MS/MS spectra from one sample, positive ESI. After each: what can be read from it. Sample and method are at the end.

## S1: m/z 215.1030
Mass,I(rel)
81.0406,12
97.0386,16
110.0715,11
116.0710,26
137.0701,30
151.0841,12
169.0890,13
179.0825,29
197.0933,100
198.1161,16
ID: Best ion formula, uncertain: C9H15N2O4+. This scan alone may not settle the call. Elutes at 0.7 min.

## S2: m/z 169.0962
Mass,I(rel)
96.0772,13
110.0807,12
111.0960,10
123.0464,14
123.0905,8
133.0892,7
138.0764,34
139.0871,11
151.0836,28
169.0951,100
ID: C8H13N2O2+; most likely C8H12N2O2 as [M+H]+. No structure assigned. Elutes at 0.7 min.

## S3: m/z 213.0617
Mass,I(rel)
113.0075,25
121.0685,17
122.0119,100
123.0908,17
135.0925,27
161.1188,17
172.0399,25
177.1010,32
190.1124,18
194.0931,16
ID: Not annotated. Elutes at 0.8 min.

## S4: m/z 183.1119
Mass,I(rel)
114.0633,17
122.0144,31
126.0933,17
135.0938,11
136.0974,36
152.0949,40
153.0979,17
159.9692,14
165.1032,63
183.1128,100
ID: C9H15N2O2+; most likely C9H14N2O2 as [M+H]+. No structure assigned. Elutes at 0.8 min.

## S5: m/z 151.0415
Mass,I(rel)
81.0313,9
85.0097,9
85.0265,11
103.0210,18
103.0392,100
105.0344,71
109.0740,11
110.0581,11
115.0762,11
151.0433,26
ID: Tentatively 2-hydroxy-4-(methylthio)butanoate, CSCCC(O)C(=O)O (C5H10O3S, [M+H]+). Confidence 0.55. Elutes at 0.8 min.
Possible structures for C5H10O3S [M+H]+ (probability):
- 2-hydroxy-4-(methylthio)butanoate, CSCCC(O)C(=O)O 55%
- none of these 45%
Fragment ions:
- m/z 85.0097 C4H5S+ loss of CH6O3
- m/z 85.0265 C4H5O2+ loss of CH6OS
- m/z 103.0210 C4H7OS+ loss of CH4O2
- m/z 103.0392 C4H7O3+ loss of CH4S

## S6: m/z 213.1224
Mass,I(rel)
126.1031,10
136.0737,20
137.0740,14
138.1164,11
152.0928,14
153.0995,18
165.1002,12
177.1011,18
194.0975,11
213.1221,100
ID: Neutral losses: 2 H2O to 177.1011, C2H4O2 to 153.0995. Elutes at 1.2 min.

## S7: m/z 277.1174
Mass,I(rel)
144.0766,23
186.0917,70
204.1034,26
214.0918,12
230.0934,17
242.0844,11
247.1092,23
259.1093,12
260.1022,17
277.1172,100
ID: Best ion formula, uncertain: C14H17N2O4+. Elutes at 1.3 min.

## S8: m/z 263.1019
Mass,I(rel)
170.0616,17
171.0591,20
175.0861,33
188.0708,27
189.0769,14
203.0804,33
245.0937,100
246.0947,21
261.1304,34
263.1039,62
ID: Neutral losses: C2H4O2 to 203.0804, C2H5NO2 to 188.0708. Elutes at 1.7 min.

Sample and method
Organism or sample type: Homo sapiens
Instrument: maXis
Sample metadata: material: feces; method: reverse phase C18, ESI positive, maXis II; clinical group: healthy; extract: methanol-water (1:1)
Study: twin study
